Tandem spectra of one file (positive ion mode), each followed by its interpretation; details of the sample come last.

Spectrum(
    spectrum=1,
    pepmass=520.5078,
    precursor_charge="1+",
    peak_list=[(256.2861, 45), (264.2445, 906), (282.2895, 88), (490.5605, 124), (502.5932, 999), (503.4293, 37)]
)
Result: Composition C34H66NO2+; not identified further. A better scan would help confirm this. Some main peaks are unassigned, so the spectrum may be mixed. RT 53.0 min.

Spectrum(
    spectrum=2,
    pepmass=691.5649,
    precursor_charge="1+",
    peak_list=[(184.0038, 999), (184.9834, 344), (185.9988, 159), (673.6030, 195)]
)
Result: Tentative composition C38H78N2O6P+. What was isolated is the M+2 isotope of that ion. RT 50.0 min.

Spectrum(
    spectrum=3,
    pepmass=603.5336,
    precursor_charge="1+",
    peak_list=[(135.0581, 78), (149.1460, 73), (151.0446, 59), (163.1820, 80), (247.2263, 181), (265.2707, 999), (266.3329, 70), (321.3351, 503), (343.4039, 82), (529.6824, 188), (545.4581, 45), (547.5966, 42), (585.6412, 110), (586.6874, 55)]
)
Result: Composition C39H71O4+; not identified further. A better scan would help confirm this. Some main peaks are unassigned, so the spectrum may be mixed. RT 49.0 min.

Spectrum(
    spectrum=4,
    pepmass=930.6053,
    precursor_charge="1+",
    peak_list=[(269.0890, 54), (287.0001, 999, "C3H12O13P+"), (469.4485, 177), (470.4605, 85), (483.4183, 94, "C33H55O2+"), (484.4781, 120), (627.7764, 39), (647.4926, 72), (653.7391, 62), (667.6875, 81), (670.8119, 39), (894.8147, 35), (912.7148, 56), (913.8749, 75)]
)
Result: A weak lead: PI 40:5, C49H85O13P, [M+NH4]+. RT 50.5 min.

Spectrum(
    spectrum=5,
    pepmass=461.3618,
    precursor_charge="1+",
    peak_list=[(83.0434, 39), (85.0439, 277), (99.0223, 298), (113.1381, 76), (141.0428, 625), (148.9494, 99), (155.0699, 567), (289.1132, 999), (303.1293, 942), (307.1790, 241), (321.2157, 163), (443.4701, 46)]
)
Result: Tentative composition C29H49O4+. A better scan would help confirm this. Some main peaks are unassigned, so the spectrum may be mixed. RT 50.2 min.

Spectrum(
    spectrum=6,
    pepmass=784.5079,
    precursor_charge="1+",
    peak_list=[(110.0210, 38), (120.9660, 149), (184.0733, 333), (207.9980, 999, "C3H8NNaO6P+"), (577.5182, 329), (599.5000, 128)]
)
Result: Tentative composition C40H76NNaO10P+. Likely class: Glycerophospholipids. RT 50.7 min.

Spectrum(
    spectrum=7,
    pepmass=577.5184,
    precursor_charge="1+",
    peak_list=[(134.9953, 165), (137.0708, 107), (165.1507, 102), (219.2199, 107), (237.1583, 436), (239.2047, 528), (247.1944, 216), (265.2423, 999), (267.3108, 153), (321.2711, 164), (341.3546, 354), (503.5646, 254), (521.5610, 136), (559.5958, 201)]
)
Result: Composition C37H69O4+; not identified further. A better scan would help confirm this. RT 50.5 min.

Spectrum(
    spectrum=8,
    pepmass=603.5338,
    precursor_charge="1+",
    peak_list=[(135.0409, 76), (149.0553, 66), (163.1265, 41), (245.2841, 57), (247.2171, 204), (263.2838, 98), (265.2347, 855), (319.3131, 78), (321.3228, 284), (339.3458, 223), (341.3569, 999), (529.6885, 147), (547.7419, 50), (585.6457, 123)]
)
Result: Composition C39H71O4+; not identified further. A better scan would help confirm this. Some main peaks are unassigned, so the spectrum may be mixed. RT 51.4 min.

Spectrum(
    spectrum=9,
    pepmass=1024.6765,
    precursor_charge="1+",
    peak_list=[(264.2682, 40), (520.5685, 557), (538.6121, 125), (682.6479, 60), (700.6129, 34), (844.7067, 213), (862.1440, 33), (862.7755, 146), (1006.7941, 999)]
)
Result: Tentative composition C52H98NO18+. Some main peaks are unassigned, so the spectrum may be mixed. RT 49.6 min.

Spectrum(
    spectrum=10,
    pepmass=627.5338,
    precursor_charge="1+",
    peak_list=[(91.0539, 222, "C7H7+"), (93.0696, 144, "C7H9+"), (95.0852, 350, "C7H11+"), (97.1009, 107, "C7H13+"), (105.0697, 176, "C8H9+"), (109.1010, 194, "C8H13+"), (119.0855, 257, "C9H11+"), (121.1010, 124, "C9H13+"), (123.1168, 109, "C9H15+"), (131.0855, 99, "C10H11+"), (133.1012, 194, "C10H13+"), (203.1795, 196, "C15H23+"), (341.3049, 999, "C21H41O3+"), (627.5340, 285, "C41H71O4+ precursor")]
)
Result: Tentative composition C41H71O4+. RT 49.8 min.

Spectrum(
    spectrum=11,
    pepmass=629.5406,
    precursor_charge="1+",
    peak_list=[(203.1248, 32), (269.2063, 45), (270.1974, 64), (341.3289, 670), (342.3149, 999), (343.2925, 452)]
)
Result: Tentative composition C41H71O4+. What was isolated is the M+2 isotope of that ion. RT 49.9 min.

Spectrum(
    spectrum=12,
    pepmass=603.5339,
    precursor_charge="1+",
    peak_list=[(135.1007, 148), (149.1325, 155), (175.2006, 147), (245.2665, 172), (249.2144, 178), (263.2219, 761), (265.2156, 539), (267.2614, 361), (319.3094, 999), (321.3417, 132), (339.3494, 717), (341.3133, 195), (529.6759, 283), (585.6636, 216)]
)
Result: Tentative composition C39H71O4+. RT 50.3 min.

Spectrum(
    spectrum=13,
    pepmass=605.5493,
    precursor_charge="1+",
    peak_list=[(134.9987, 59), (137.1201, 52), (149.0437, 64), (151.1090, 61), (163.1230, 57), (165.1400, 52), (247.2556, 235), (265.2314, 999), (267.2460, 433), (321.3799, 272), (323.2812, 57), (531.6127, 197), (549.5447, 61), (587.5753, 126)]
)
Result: Composition C39H73O4+; not identified further. A better scan would help confirm this. RT 52.6 min.

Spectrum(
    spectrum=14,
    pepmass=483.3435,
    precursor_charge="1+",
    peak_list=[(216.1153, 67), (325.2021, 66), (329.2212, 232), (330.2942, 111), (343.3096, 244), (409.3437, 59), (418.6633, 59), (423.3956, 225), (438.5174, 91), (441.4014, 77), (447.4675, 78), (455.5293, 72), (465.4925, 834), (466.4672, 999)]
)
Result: Composition C29H48NaO4+; not identified further. This ion alone may not settle the call. RT 49.9 min.

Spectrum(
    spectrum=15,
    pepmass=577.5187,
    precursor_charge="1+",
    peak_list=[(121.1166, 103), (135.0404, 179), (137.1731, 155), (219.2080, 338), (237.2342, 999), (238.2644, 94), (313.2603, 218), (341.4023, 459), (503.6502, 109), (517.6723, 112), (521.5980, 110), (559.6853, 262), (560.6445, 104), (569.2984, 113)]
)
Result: Tentative composition C37H69O4+. RT 49.4 min.

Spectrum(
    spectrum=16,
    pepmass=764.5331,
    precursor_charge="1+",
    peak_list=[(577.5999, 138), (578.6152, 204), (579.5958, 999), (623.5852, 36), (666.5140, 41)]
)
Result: A weak lead: PS 34:1, C40H76NO10P, [M+H]+. What was isolated is the M+2 isotope of that ion. RT 50.6 min.

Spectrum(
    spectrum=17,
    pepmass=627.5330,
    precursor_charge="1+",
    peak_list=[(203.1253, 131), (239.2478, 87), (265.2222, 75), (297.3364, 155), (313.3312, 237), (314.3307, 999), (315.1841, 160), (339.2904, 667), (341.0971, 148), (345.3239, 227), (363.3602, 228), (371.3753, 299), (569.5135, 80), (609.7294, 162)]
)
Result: Composition C41H71O4+; not identified further. A better scan would help confirm this. Some main peaks are unassigned, so the spectrum may be mixed. RT 48.7 min.

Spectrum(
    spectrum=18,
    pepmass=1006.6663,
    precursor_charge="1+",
    peak_list=[(252.2685, 116, "C17H34N+"), (264.2683, 999, "C18H34N+"), (282.2790, 130, "C18H36NO+"), (502.4983, 50, "C34H64NO+"), (504.5139, 69, "C34H66NO+"), (520.5083, 100)]
)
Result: [M+H-H2O]+ of C52H97NO18; a weak lead is iGb3Cer d18:1/16:0, CCCCCCCCCCCCCC=CC(O)C(COC1OC(CO)C(OC2OC(CO)C(O)C(OC3OC(CO)C(O)C(O)C3O)C2O)C(O)C1O)NC(=O)CCCCCCCCCCCCCCC or something close to it. Likely class: Sphingolipids. RT 49.8 min.
Structure candidates for C52H97NO18 [M+H-H2O]+, most likely first: CCCCCCCCCCCCCC=CC(O)C(COC1OC(CO)C(OC2OC(CO)C(OC3OC(CO)C(O)C(O)C3O)C(O)C2O)C(O)C1O)NC(=O)CCCCCCCCCCCCCCC 0.24; iGb3Cer d18:1/16:0, CCCCCCCCCCCCCC=CC(O)C(COC1OC(CO)C(OC2OC(CO)C(O)C(OC3OC(CO)C(O)C(O)C3O)C2O)C(O)C1O)NC(=O)CCCCCCCCCCCCCCC 0.06; CCCCCCCCCCCCCC=CC(O)C(COC1OC(COC2OC(COC3OC(CO)C(O)C(O)C3O)C(O)C(O)C2O)C(O)C(O)C1O)NC(=O)CCCCCCCCCCCCCCC 0.04; other 0.66

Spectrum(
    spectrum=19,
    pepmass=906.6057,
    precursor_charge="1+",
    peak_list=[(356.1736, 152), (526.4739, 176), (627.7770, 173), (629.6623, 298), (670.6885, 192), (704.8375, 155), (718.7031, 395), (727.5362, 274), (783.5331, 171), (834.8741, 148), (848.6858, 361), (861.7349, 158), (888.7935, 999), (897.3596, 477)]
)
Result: Tentative composition C47H89NO13P+. Some main peaks are unassigned, so the spectrum may be mixed. RT 51.3 min.

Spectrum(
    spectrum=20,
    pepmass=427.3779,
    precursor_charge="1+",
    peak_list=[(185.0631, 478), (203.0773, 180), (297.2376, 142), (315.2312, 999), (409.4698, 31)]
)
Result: Composition C26H51O4+; not identified further. A better scan would help confirm this. Some main peaks are unassigned, so the spectrum may be mixed. RT 48.4 min.

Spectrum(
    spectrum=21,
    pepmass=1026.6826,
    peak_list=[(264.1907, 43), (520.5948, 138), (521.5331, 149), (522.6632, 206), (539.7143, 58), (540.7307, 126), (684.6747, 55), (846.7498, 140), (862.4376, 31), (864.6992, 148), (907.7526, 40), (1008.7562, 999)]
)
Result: Tentative composition C52H98NO18+. What was isolated is the M+2 isotope of that ion. RT 49.8 min.

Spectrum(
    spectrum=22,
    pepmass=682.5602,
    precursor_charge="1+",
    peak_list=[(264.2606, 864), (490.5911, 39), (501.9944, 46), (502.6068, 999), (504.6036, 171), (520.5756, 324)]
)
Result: Reads as inorganic or metal-containing ion. RT 52.8 min.

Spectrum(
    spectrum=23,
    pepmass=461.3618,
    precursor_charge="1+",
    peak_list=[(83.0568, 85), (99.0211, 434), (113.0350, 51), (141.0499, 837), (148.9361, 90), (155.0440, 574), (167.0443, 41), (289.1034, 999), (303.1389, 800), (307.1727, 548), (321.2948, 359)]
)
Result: Composition C29H49O4+; not identified further. A better scan would help confirm this. Some main peaks are unassigned, so the spectrum may be mixed. RT 49.1 min.

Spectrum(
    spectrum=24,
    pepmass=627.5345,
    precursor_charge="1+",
    peak_list=[(91.0540, 716, "C7H7+"), (93.0696, 406, "C7H9+"), (95.0852, 899, "C7H11+"), (97.1009, 239, "C7H13+"), (105.0697, 528, "C8H9+"), (109.1010, 478, "C8H13+"), (117.0697, 238, "C9H9+"), (119.0855, 661, "C9H11+"), (121.1009, 219, "C9H13+"), (123.1167, 231, "C9H15+"), (133.1011, 477, "C10H13+"), (147.1166, 234, "C11H15+"), (203.1797, 241, "C15H23+"), (341.3047, 999, "C21H41O3+")]
)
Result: Tentative composition C41H71O4+. RT 51.1 min.

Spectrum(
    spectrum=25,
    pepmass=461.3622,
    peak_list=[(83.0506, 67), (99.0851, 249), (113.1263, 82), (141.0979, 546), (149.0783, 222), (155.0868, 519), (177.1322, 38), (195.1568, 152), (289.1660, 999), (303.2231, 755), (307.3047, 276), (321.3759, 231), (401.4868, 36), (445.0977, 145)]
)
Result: Tentative composition C29H49O4+. A better scan would help confirm this. Some main peaks are unassigned, so the spectrum may be mixed. RT 51.4 min.

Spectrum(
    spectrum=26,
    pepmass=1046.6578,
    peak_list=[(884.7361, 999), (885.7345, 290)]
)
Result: Tentative composition C52H97NNaO18+. A better scan would help confirm this. RT 49.7 min.

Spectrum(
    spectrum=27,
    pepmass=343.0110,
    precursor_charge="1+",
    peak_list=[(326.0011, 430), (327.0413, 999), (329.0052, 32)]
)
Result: Reads as inorganic or metal-containing ion. A better scan would help confirm this. RT 51.0 min.

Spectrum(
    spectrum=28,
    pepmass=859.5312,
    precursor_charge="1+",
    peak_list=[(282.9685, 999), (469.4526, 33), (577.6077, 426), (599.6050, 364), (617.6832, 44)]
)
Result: Ion C43H81NaO13P+, likely [M+Na]+ of C43H81O13P; structure open. Likely class: Glycerophospholipids. A better scan would help confirm this. RT 48.6 min.

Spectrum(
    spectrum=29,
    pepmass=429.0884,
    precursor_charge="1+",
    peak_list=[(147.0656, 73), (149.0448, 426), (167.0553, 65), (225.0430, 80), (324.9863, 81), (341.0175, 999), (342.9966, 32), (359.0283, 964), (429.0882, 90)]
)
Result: Reads as siloxane background ion. RT 50.9 min.

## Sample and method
Sample origin: Homo sapiens
Instrument: LTQ Orbitrap Velos
This injection: method: lipidomics LC-MS/MS, positive mode, HSS T3, LTQ Orbitrap Velos; time: 48 h; material: primary lung fibroblasts; treatment: icMERS-CoV infection
Study: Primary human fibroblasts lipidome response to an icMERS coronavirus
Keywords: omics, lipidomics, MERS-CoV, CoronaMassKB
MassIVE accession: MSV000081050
